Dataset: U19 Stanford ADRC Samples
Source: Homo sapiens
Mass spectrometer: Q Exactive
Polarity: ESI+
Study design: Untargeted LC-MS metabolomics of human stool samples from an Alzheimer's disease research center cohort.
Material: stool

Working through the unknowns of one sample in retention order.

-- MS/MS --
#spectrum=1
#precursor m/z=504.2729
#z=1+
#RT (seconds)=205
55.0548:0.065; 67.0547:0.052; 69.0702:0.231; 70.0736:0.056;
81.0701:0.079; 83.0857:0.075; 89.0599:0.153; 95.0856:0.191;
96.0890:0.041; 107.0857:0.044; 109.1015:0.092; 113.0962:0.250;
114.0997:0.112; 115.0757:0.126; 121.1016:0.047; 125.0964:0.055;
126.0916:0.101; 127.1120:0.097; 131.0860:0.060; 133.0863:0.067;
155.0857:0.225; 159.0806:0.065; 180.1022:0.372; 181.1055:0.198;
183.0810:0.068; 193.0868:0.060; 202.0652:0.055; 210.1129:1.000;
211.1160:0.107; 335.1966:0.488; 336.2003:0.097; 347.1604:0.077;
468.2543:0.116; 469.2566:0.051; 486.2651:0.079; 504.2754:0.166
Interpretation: Small ions: 155.0857 C12H11+, 133.0863 C6H13O3+, 131.0860 C10H11+, 127.1120 C8H15O+, 126.0916 C7H12NO+, 125.0964 C8H13O+, 115.0757 C6H11O2+, 113.0962 C7H13O+, 109.1015 C8H13+, 95.0856 C7H11+, 89.0599 C4H9O2+, 83.0857 C6H11+, 81.0701 C6H9+, 69.0702 C5H9+, 67.0547 C5H7+, 55.0548 C4H7+. Candidate ion formulas, none certain: C25H47NO3PS2+ 0.47. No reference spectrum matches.

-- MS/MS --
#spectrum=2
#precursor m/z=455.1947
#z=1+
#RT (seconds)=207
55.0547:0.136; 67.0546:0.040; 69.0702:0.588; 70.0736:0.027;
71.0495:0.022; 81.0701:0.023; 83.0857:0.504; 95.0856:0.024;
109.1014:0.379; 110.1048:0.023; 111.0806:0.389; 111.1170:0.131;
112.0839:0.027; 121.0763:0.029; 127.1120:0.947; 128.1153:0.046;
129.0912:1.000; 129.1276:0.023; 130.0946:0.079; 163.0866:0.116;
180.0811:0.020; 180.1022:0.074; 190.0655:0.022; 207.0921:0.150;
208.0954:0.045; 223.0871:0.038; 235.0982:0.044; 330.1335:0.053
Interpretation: Small ions: 129.0912 C7H13O2+, 127.1120 C8H15O+, 111.1170 C8H15+, 111.0806 C7H11O+, 109.1014 C8H13+, 83.0857 C6H11+, 69.0702 C5H9+, 55.0547 C4H7+. Candidate ion formulas, none certain: C26H28N2NaO4+ 0.13. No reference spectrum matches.

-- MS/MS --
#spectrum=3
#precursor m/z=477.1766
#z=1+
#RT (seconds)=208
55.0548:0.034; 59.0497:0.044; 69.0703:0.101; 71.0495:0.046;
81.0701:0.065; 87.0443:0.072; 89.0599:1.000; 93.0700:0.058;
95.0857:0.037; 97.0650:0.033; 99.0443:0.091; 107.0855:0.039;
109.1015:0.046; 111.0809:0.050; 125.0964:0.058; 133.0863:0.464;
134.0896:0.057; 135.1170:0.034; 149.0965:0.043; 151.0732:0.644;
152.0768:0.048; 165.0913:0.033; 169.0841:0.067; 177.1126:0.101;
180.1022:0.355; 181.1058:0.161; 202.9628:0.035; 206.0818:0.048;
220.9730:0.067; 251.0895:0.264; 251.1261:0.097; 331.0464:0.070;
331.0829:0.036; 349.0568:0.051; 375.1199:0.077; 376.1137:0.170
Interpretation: Small ions: 133.0863 C6H13O3+, 125.0964 C8H13O+, 99.0443 C5H7O2+, 93.0700 C7H9+, 89.0599 C4H9O2+, 87.0443 C4H7O2+, 81.0701 C6H9+, 69.0703 C5H9+. No formula scored well. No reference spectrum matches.

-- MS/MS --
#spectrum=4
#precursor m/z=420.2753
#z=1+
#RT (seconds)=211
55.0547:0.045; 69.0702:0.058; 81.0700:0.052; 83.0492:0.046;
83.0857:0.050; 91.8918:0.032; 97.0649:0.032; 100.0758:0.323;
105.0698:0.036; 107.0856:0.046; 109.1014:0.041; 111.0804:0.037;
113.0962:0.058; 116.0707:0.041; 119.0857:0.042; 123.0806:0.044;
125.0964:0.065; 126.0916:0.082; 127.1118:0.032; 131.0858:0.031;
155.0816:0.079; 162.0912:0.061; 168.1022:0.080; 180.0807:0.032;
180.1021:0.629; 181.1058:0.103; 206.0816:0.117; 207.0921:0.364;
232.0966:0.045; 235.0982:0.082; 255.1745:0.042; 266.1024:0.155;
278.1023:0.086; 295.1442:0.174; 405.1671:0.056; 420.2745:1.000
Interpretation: Small ions: 162.0912 C10H12NO+, 155.0816 C7H11N2O2+, 131.0858 C10H11+, 127.1118 C8H15O+, 126.0916 C7H12NO+, 125.0964 C8H13O+, 123.0806 C8H11O+, 119.0857 C9H11+, 116.0707 C5H10NO2+, 113.0962 C7H13O+, 111.0804 C7H11O+, 109.1014 C8H13+, 107.0856 C8H11+, 105.0698 C8H9+, 100.0758 C5H10NO+, 97.0649 C6H9O+, 83.0857 C6H11+, 83.0492 C5H7O+, 81.0700 C6H9+, 69.0702 C5H9+, 55.0547 C4H7+. No formula scored well. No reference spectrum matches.

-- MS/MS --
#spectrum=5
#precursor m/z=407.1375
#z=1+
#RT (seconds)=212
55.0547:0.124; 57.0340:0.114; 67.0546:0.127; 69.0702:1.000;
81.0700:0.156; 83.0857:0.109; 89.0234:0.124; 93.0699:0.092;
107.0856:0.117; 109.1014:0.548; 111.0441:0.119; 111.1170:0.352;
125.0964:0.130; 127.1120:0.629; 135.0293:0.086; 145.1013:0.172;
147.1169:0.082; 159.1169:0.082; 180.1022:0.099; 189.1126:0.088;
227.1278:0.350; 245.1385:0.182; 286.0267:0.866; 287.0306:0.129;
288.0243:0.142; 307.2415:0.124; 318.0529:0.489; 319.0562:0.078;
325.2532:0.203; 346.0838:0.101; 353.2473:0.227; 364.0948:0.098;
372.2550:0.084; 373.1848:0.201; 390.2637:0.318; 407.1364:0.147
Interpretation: Likely Amlodipine metabolite M9, CCOC(=O)c1c(COCCN)nc(C)c(C(=O)OC)c1-c1ccccc1Cl (C20H23ClN2O5, [M+H]+). Estimated probability 0.83.
Fragment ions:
407.1364 precursor
364.0948 C18H19ClNO5+ loss of C2H5N
346.0838 C18H17ClNO4+ (piece *Cc1nc(C)c(C(=O)OC)c(-c2ccccc2Cl)c1C(=O)OCC)
318.0529 C16H13ClNO4+ loss of C4H11NO
245.1385 C12H21O5+
227.1278 C12H19O4+
189.1126 C9H17O4+
180.1022 C10H14NO2+
159.1169 C12H15+
147.1169 C11H15+
145.1013 C11H13+
135.0293 C4H7O5+
127.1120 C8H15O+
125.0964 C8H13O+
111.1170 C8H15+
111.0441 C6H7O2+
109.1014 C8H13+
107.0856 C8H11+
93.0699 C7H9+
89.0234 C3H5O3+
83.0857 C6H11+
81.0700 C6H9+
69.0702 C5H9+
67.0546 C5H7+
57.0340 C3H5O+
55.0547 C4H7+
Possible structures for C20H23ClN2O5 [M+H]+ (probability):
83% Amlodipine metabolite M9, CCOC(=O)c1c(COCCN)nc(C)c(C(=O)OC)c1-c1ccccc1Cl
17% none of these

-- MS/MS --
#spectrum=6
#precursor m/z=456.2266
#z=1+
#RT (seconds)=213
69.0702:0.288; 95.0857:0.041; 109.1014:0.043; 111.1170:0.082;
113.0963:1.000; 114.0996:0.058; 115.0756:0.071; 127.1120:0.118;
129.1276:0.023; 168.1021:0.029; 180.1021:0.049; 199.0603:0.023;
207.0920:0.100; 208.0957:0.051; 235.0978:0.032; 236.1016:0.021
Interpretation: Small ions: 127.1120 C8H15O+, 115.0756 C6H11O2+, 113.0963 C7H13O+, 111.1170 C8H15+, 69.0702 C5H9+. No formula scored well. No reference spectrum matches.

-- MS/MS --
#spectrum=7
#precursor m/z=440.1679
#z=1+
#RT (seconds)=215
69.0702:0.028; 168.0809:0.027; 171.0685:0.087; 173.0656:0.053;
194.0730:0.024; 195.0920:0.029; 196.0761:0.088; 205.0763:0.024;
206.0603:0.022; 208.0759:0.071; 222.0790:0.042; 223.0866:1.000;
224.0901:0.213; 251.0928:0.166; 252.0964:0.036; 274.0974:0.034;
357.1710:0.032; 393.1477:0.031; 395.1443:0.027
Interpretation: No formula scored well. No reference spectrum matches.

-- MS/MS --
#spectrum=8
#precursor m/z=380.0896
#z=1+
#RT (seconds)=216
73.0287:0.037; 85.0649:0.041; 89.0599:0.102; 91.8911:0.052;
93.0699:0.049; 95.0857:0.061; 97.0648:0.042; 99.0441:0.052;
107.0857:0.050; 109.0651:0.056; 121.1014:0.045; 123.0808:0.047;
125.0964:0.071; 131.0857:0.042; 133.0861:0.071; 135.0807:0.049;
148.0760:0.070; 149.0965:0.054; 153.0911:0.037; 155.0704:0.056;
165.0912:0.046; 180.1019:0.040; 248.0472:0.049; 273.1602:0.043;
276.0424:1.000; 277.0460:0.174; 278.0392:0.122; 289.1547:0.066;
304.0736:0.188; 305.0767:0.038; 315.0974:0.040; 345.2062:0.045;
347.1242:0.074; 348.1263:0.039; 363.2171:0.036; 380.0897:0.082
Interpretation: Ion formula probably C18H19ClNO6+. Estimated probability 0.60.
Fragment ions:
380.0897 precursor
304.0736 C16H15ClNO3+ loss of C2H4O3
276.0424 C14H11ClNO3+
248.0472 C13H11ClNO2+
180.1019 C10H14NO2+
165.0912 C10H13O2+
155.0704 C8H11O3+
149.0965 C10H13O+
148.0760 C9H10NO+
135.0807 C9H11O+
133.0861 C6H13O3+
131.0857 C10H11+
125.0964 C8H13O+
123.0808 C8H11O+
121.1014 C9H13+
109.0651 C7H9O+
107.0857 C8H11+
99.0441 C5H7O2+
97.0648 C6H9O+
95.0857 C7H11+
93.0699 C7H9+
89.0599 C4H9O2+
85.0649 C5H9O+
Possible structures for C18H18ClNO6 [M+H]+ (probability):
16% CC1CC2OC2C=CC=CC(=NO)Cc2c(Cl)c(O)cc(O)c2C(=O)O1
5% CCOC(=O)c1c(-c2cccc(O)c2Cl)cc(C)nc1COCC(=O)O (in silico)
4% CCOC(=O)c1c(-c2cc(O)ccc2Cl)cc(C)nc1COCC(=O)O (in silico)
75% none of these

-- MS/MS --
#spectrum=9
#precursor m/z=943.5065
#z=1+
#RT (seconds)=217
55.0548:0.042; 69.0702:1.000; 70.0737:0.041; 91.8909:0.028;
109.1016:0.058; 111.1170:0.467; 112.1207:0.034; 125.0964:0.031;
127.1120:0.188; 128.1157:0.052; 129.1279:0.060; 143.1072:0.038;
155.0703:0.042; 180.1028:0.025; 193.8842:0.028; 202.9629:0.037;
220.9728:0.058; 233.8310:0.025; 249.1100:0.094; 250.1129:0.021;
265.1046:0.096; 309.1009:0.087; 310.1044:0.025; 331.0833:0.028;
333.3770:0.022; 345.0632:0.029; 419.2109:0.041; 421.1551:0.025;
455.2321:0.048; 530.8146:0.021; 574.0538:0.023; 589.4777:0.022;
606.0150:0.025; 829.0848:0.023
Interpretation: Small ions: 129.1279 C8H17O+, 127.1120 C8H15O+, 111.1170 C8H15+, 109.1016 C8H13+, 69.0702 C5H9+. No formula scored well. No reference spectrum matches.

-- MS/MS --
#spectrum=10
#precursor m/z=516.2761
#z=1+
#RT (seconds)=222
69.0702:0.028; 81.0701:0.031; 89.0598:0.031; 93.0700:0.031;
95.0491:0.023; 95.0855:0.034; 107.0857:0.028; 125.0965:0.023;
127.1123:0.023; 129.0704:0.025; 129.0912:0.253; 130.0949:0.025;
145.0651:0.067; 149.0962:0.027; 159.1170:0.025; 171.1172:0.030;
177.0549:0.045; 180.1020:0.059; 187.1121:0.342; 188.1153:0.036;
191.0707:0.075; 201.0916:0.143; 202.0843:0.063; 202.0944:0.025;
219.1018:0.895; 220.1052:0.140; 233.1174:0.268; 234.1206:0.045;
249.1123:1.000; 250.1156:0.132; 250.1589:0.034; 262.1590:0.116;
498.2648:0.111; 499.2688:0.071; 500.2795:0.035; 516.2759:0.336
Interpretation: Losses from the precursor: H2O to 498.2648. Small ions: 129.0912 C7H13O2+. Candidate ion formulas, none certain: C20H42N3O12+ 0.08. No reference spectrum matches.

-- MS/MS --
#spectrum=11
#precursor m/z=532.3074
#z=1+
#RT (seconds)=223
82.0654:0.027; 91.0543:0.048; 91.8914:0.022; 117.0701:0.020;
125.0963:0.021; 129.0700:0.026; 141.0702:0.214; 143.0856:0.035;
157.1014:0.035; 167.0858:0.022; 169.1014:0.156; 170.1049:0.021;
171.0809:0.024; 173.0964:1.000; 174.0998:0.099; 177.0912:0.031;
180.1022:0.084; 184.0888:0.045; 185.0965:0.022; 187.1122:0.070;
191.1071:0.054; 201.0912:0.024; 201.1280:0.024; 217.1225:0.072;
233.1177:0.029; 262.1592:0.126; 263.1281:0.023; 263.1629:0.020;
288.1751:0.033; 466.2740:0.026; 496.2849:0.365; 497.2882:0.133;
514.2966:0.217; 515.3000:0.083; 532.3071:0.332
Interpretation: Losses from the precursor: H2O to 514.2966. Candidate ion formulas, none certain: C33H42NO5+ 0.78. If C33H42NO5+: fragment formulas: 514.2966 C33H40NO4+, 496.2849 C33H38NO3+, 262.1592 C19H20N+, 217.1225 C14H17O2+, 191.1071 C12H15O2+, 187.1122 C13H15O+, 180.1022 C10H14NO2+, 173.0964 C12H13O+, 169.1014 C13H13+, 141.0702 C11H9+, 91.0543 C7H7+. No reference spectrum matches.

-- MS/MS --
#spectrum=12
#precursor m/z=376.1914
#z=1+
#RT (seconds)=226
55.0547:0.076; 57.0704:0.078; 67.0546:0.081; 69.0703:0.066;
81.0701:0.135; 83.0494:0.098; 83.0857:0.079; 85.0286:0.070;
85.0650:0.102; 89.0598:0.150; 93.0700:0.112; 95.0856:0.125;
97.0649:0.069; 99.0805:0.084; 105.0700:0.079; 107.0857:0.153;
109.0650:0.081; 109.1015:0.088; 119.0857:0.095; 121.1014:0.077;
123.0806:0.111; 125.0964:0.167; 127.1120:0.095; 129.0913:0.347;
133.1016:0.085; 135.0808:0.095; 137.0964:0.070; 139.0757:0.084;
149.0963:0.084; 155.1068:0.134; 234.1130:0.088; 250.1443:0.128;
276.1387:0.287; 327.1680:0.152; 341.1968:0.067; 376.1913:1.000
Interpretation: Candidate ion formulas, none certain: C24H26NO3+ 0.77. If C24H26NO3+: fragment formulas: 276.1387 C19H18NO+, 250.1443 C14H20NO3+, 234.1130 C13H16NO3+, 155.1068 C9H15O2+, 149.0963 C10H13O+, 139.0757 C8H11O2+, 137.0964 C9H13O+, 135.0808 C9H11O+, 133.1016 C10H13+, 129.0913 C7H13O2+, 127.1120 C8H15O+, 125.0964 C8H13O+, 123.0806 C8H11O+, 121.1014 C9H13+, 119.0857 C9H11+, 109.1015 C8H13+, 109.0650 C7H9O+, 107.0857 C8H11+, 105.0700 C8H9+, 99.0805 C6H11O+, 97.0649 C6H9O+, 95.0856 C7H11+, 93.0700 C7H9+, 85.0650 C5H9O+, 85.0286 C4H5O2+, 83.0857 C6H11+, 83.0494 C5H7O+, 81.0701 C6H9+, 69.0703 C5H9+, 67.0546 C5H7+, 57.0704 C4H9+, 55.0547 C4H7+. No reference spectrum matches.

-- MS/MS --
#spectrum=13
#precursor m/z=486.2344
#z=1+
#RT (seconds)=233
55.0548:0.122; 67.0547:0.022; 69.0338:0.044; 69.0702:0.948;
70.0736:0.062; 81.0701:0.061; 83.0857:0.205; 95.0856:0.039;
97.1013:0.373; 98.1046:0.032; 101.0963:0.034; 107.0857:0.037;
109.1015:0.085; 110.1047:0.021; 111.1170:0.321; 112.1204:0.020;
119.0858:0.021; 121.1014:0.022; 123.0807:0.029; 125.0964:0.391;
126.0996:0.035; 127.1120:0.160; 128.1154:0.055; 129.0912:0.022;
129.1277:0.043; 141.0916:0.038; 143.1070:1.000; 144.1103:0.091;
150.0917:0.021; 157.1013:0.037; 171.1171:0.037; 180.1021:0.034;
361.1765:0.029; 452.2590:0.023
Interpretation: Candidate ion formulas, none certain: C23H36NO10+ 0.75; C24H40NO5S2+ 0.09. If right, neutral C23H32O10, [M+NH4]+. If C23H36NO10+: assigned ions: 143.1070 C8H15O2+, 129.1277 C8H17O+, 127.1120 C8H15O+, 125.0964 C8H13O+, 111.1170 C8H15+, 109.1015 C8H13+, 97.1013 C7H13+, 83.0857 C6H11+, 81.0701 C6H9+, 69.0702 C5H9+, 69.0338 C4H5O+, 55.0548 C4H7+. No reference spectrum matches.

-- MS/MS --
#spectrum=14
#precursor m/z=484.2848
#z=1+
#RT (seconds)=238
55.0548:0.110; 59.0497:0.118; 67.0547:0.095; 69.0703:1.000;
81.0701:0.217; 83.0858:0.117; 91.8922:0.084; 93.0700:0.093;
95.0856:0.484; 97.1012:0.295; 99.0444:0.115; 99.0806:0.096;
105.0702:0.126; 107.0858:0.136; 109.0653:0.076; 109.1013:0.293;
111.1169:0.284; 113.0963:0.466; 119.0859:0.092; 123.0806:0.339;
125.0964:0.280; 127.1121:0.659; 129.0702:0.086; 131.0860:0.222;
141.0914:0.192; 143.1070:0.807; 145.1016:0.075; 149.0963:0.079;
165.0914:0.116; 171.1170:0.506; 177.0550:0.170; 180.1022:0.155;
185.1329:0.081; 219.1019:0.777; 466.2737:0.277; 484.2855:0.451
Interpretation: Losses from the precursor: H2O to 466.2737. Candidate ion formulas, none certain: C32H38NO3+ 0.90; C24H42N3O5S+ 0.10. If right, neutral C32H37NO3, [M+H]+. If C32H38NO3+: assigned ions: 466.2737 C32H36NO2+, 219.1019 C13H15O3+, 185.1329 C14H17+, 180.1022 C10H14NO2+, 177.0550 C10H9O3+, 171.1170 C13H15+, 165.0914 C10H13O2+, 149.0963 C10H13O+, 145.1016 C11H13+, 143.1070 C8H15O2+, 141.0914 C8H13O2+, 131.0860 C10H11+, 129.0702 C10H9+, 127.1121 C8H15O+, 125.0964 C8H13O+, 123.0806 C8H11O+, 119.0859 C9H11+, 113.0963 C7H13O+, 111.1169 C8H15+, 109.1013 C8H13+, 109.0653 C7H9O+, 107.0858 C8H11+, 105.0702 C8H9+, 99.0806 C6H11O+, 99.0444 C5H7O2+, 97.1012 C7H13+, 95.0856 C7H11+, 93.0700 C7H9+, 83.0858 C6H11+, 81.0701 C6H9+, 69.0703 C5H9+, 67.0547 C5H7+, 59.0497 C3H7O+, 55.0548 C4H7+. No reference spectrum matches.

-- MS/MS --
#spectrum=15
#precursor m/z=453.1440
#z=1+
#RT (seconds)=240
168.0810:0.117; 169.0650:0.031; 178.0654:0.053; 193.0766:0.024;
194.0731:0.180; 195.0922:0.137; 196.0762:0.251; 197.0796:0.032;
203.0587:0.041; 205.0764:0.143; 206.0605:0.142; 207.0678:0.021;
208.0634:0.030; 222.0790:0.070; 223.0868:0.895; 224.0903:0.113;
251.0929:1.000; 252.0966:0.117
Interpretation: [M+H]+ of C22H21ClN6O3; a weak lead is CCCCc1nc(Cl)c(C(=O)O)n1Cc1ccc(-c2ccc(O)cc2-c2nn[nH]n2)cc1 or something close to it. Estimated probability 0.52.
Fragment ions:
251.0929 C14H11N4O+
223.0868 C14H11N2O+
222.0790 C11H13ClN3+
206.0605 C14H8NO+
205.0764 C14H9N2+
203.0587 C8H12ClN2O2+
196.0762 C13H10NO+
195.0922 C13H11N2+
194.0731 C11H13ClN+
178.0654 C13H8N+
168.0810 C12H10N+
Possible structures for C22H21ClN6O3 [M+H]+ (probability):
9% CCCCc1nc(Cl)c(C(=O)O)n1Cc1ccc(-c2ccccc2-c2nn[nH]n2)c(O)c1 (in silico)
8% CCCCc1nc(Cl)c(C(=O)O)n1Cc1ccc(-c2ccc(O)cc2-c2nn[nH]n2)cc1
4% CCCCc1nc(Cl)c(C(=O)O)n1Cc1ccc(-c2cc(O)ccc2-c2nn[nH]n2)cc1 (in silico)
79% none of these

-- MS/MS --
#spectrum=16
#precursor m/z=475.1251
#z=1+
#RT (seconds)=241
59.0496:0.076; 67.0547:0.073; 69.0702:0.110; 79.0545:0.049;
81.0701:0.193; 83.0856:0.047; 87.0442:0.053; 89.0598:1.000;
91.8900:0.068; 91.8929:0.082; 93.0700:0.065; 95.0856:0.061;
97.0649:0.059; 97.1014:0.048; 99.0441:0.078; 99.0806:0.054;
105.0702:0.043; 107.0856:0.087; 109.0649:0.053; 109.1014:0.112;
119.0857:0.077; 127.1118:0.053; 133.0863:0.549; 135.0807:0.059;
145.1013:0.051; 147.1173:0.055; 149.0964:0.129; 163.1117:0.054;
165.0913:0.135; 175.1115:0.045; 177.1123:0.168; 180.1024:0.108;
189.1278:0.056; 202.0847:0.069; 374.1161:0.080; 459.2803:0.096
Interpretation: [M+Na]+ of C22H21ClN6O3; a weak lead is CCCCc1nc(Cl)c(C(=O)O)n1Cc1ccc(-c2ccc(O)cc2-c2nn[nH]n2)cc1 or something close to it. Another ion of the same compound would help confirm this. Estimated probability 0.51.
Fragment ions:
202.0847 C10H13NNaO2+
189.1278 C13H17O+
175.1115 C12H15O+
163.1117 C11H15O+
149.0964 C10H13O+
147.1173 C11H15+
145.1013 C11H13+
135.0807 C9H11O+
127.1118 C8H15O+
119.0857 C9H11+
109.1014 C8H13+
109.0649 C7H9O+
107.0856 C8H11+
105.0702 C8H9+
99.0806 C6H11O+
99.0441 C5H7O2+
97.1014 C7H13+
97.0649 C6H9O+
95.0856 C7H11+
93.0700 C7H9+
87.0442 C4H7O2+
83.0856 C6H11+
81.0701 C6H9+
79.0545 C6H7+
69.0702 C5H9+
67.0547 C5H7+
59.0496 C3H7O+
